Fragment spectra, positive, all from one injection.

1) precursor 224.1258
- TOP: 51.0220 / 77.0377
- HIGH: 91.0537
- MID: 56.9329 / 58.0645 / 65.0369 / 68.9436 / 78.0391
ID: The ion is C12H18NO3+. This scan alone may not settle the call. Confidence 0.90. tR 0.7 min.

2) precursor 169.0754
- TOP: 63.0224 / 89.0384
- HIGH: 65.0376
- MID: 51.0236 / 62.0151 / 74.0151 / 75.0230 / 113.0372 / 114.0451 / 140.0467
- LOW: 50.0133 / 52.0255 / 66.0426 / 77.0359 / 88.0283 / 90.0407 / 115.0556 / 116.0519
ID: Assigned ions: 89.0384 C7H5+, 65.0376 C5H5+, 63.0224 C5H3+. [M+H]+ of C11H8N2; best candidate, uncertain: Norharman, c1ccc2c(c1)[nH]c1cnccc12. Confidence 0.53. tR 1.0 min.
Candidates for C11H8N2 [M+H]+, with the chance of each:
0.53 Norharman, c1ccc2c(c1)[nH]c1cnccc12
0.04 C1=Cc2c[nH]c3cccc(c23)C=N1
0.43 something else

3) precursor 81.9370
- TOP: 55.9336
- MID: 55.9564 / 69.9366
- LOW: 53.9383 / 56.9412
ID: Likely inorganic or metal-containing ion. Confidence 0.80. tR 0.5 min.

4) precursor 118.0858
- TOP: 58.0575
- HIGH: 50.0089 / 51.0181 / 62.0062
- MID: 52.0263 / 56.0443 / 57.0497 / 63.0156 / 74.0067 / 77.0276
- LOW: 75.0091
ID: The ion is C5H12NO2+. This scan alone may not settle the call. Much of the strong signal is not assigned to this ion. tR 1.4 min.

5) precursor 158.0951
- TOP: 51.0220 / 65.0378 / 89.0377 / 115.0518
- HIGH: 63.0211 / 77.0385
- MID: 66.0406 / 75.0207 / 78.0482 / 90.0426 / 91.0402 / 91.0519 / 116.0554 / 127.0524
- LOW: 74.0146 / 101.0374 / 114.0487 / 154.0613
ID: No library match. No formula scored well. Neutral losses: CH5N to 127.0524. Small ions: 77.0385 C6H5+. tR 0.9 min.

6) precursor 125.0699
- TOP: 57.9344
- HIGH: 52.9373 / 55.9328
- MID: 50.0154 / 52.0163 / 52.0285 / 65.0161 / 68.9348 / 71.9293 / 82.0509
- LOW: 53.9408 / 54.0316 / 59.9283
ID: Ion formula probably C6H9N2O+. This scan alone may not settle the call. Much of the strong signal is not assigned to this ion. tR 0.7 min.

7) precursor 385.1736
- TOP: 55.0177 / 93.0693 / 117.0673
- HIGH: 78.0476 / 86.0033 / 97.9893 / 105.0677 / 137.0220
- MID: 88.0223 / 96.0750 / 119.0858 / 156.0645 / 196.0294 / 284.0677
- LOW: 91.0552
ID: Ion formula probably C21H25N2O5+. This ion alone may not settle the call. Confidence 0.62. tR 1.5 min.

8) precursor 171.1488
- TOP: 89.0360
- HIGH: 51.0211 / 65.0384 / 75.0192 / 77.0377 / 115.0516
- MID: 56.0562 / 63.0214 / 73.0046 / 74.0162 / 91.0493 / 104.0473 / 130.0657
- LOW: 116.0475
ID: Ion formula probably C9H19N2O+. This scan alone may not settle the call. Much of the strong signal is not assigned to this ion. tR 1.6 min.

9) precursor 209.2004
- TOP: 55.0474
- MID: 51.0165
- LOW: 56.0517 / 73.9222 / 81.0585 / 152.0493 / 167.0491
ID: Ion formula probably C13H25N2+. This scan alone may not settle the call. Much of the strong signal is not assigned to this ion. tR 1.5 min.

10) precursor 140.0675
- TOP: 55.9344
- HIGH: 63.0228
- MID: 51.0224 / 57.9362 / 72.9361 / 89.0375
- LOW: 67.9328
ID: The ion is C5H11NNaO2+. This ion alone may not settle the call. Much of the strong signal is not assigned to this ion. tR 0.9 min.

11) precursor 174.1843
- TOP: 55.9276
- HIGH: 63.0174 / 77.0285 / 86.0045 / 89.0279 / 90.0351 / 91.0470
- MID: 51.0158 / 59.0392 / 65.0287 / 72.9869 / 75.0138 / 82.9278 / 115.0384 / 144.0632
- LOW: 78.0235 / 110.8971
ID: Ion formula probably C10H24NO+. This scan alone may not settle the call. Much of the strong signal is not assigned to this ion. tR 1.4 min.

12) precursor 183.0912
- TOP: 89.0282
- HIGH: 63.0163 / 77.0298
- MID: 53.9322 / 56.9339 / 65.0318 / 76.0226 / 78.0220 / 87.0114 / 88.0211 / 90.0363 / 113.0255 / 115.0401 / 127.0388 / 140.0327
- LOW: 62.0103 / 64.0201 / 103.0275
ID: Ion formula probably C12H11N2+. This scan alone may not settle the call. Much of the strong signal is not assigned to this ion. tR 1.1 min.

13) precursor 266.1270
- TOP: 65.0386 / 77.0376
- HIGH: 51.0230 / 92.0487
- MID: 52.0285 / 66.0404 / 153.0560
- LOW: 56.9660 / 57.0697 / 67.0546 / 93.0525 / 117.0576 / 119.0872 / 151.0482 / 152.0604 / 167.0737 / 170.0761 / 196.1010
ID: Peaks explained: 77.0376 C6H5+, 65.0386 C5H5+. Likely formula C16H15N3O ([M+H]+, ion C16H16N3O+). Confidence 0.72. tR 1.2 min.

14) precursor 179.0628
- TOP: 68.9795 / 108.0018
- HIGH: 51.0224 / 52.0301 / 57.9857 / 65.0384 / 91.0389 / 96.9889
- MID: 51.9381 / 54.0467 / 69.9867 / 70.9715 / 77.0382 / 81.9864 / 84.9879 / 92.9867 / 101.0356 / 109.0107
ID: Fragment formulas: 109.0107 C6H5S+, 77.0382 C6H5+, 68.9795 C3HS+, 65.0384 C5H5+, 51.0224 C4H3+. Likely formula C9H10N2S ([M+H]+, ion C9H11N2S+). Likely class: Benzothiazoles. Confidence 0.71. tR 1.3 min.

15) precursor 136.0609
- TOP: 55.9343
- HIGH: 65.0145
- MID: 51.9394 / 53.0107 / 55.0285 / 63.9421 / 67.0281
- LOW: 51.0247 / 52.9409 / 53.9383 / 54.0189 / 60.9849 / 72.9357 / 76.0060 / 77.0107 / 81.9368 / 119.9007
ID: Assigned ions: 67.0281 C3H3N2+, 65.0145 C3HN2+, 55.0285 C2H3N2+. Ion formula probably C5H6N5+. Much of the strong signal is not assigned to this ion. tR 0.5 min.

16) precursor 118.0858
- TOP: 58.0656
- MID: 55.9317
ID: The ion is C5H12NO2+. Likely class: Carboxylic acids and derivatives. Confidence 0.98. tR 0.8 min.

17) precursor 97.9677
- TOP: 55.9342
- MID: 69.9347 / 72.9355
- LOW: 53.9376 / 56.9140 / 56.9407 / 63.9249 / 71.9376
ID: Likely inorganic or metal-containing ion. Confidence 0.80. tR 0.4 min.

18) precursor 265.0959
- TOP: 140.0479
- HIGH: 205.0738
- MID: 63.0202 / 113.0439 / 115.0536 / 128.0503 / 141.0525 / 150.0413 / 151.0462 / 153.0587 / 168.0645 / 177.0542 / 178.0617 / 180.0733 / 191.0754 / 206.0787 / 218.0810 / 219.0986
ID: Fragments: 205.0738 C14H9N2+, 140.0479 C10H6N+, 115.0536 C9H7+. Ion formula probably C16H13N2O2+. Confidence 0.68. tR 1.3 min.
Candidates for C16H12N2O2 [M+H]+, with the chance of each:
0.47 Perlolyrine, OCc1ccc(-c2nccc3c2[nH]c2ccccc23)o1
0.53 something else

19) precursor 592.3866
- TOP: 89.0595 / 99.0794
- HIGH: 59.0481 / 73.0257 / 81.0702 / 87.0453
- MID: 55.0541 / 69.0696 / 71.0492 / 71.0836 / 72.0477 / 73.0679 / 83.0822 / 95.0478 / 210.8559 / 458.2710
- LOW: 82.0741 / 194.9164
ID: Ion formula probably C26H58NO13+. Confidence 0.51. tR 1.3 min.
Candidates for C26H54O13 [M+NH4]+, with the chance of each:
0.11 CCC(CO)(COCCOCCOCCOCCOCCO)COCCOCCOCCOCCOCCO (in silico)
0.89 something else

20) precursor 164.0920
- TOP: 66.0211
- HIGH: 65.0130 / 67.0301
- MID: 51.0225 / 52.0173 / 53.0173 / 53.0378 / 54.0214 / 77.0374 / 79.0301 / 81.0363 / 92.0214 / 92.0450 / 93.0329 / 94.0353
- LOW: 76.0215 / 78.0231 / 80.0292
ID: Peaks explained: 79.0301 C4H3N2+, 67.0301 C3H3N2+, 65.0130 C3HN2+, 53.0378 C4H5+, 52.0173 C3H2N+, 51.0225 C4H3+. [M+H]+ of C7H9N5; best candidate, uncertain: 6-dimethylaminopurine, CN(C)c1ncnc2nc[nH]c12. Confidence 0.53. tR 0.5 min.
Candidates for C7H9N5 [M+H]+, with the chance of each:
0.53 6-dimethylaminopurine, CN(C)c1ncnc2nc[nH]c12
0.03 N,N-dimethylpurin-4-amine, CN(C)C12N=CN=CC1=NC=N2
0.44 something else

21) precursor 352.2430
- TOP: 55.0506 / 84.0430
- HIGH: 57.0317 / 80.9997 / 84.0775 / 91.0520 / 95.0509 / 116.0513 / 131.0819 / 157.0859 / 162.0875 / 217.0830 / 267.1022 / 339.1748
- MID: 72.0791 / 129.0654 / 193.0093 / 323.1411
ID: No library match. No formula scored well. Small ions: 72.0791 C4H10N+, 57.0317 C3H5O+. tR 1.5 min.

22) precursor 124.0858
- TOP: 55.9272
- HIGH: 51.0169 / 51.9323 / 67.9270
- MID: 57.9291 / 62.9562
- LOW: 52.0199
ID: Likely inorganic or metal-containing ion. This scan alone may not settle the call. Confidence 0.71. tR 1.4 min.

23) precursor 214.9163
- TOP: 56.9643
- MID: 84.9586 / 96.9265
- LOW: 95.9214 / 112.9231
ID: Likely inorganic or metal-containing ion. Confidence 0.80. tR 0.3 min.

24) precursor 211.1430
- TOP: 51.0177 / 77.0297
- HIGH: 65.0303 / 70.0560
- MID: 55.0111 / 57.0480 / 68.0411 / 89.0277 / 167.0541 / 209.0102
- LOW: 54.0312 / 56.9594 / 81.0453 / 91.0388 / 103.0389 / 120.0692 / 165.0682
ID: Ion formula probably C11H19N2O2+. This scan alone may not settle the call. Much of the strong signal is not assigned to this ion. tR 1.2 min.

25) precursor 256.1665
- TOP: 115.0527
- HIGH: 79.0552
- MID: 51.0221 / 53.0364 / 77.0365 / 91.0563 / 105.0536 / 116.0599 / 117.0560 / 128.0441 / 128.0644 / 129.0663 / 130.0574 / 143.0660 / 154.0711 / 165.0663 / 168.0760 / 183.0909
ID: Ion formula probably C17H22NO+. This scan alone may not settle the call. Much of the strong signal is not assigned to this ion. tR 1.3 min.

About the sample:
Sample origin: Antarctic bacteria
MS platform: Agilent QTOF
Preparation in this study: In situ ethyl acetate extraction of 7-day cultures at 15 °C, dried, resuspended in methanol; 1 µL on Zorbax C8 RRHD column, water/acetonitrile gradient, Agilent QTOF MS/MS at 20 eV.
Medium: ES
Data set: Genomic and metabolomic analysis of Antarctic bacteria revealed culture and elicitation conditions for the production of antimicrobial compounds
